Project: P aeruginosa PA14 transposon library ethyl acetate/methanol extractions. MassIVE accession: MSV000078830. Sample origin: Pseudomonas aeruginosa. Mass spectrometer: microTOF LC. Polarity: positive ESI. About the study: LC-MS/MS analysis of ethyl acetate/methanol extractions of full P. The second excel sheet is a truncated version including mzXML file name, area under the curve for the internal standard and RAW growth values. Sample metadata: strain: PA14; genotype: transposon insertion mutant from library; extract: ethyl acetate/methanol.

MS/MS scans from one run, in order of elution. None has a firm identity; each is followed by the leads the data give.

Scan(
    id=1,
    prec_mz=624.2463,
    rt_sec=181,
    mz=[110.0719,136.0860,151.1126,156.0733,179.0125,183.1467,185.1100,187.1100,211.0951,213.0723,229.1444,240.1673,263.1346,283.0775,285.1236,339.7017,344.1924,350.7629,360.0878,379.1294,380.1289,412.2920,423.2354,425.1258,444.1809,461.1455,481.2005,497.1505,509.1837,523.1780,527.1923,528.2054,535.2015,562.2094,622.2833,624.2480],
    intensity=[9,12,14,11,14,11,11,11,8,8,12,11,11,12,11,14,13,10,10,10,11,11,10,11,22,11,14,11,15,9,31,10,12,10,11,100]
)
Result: Ion C29H39N5NaO7S+, likely [M+Na]+ of C29H39N5O7S; structure open. This ion alone may not settle the call.
Assigned peaks: 110.0719: C5H8N3+ | 151.1126: C10H15O+ | 183.1467: C8H20N2NaO+ | 624.2480: C29H39N5NaO7S+ precursor

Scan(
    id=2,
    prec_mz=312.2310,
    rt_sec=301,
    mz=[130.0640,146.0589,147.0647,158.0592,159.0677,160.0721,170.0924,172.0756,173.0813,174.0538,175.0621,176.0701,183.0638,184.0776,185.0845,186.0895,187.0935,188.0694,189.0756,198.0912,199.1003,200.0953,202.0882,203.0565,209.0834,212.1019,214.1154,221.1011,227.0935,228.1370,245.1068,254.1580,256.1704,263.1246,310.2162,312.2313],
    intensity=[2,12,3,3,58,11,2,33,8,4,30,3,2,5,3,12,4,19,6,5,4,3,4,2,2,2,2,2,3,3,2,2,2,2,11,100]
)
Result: Ion C21H30NO+, likely [M+H]+ of C21H29NO; structure open. This scan alone may not settle the call.
Assigned peaks: 146.0589: C9H8NO+ | 158.0592: C10H8NO+ | 172.0756: C11H10NO+ | 184.0776: C12H10NO+ | 186.0895: C12H12NO+ | 198.0912: C13H12NO+ | 228.1370: C15H18NO+ (loss of C6H12) | 312.2313: C21H30NO+ precursor
Ranked candidates for C21H29NO [M+H]+: 6% 2-(3'-(2'-hexylcyclopropyl)propyl)-4-hydroxyquinoline, CCCCCCC1CC1CCCc1cc(=O)c2ccccc2[nH]1 | 4% CCCCCCC=CCCCCc1cc(=O)c2ccccc2[nH]1 (in silico) | 90% none of these

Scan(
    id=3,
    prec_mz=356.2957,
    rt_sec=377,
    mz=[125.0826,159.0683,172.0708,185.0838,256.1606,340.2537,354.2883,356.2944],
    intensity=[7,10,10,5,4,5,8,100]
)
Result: Ion formula probably C24H38NO+. This scan alone may not settle the call.
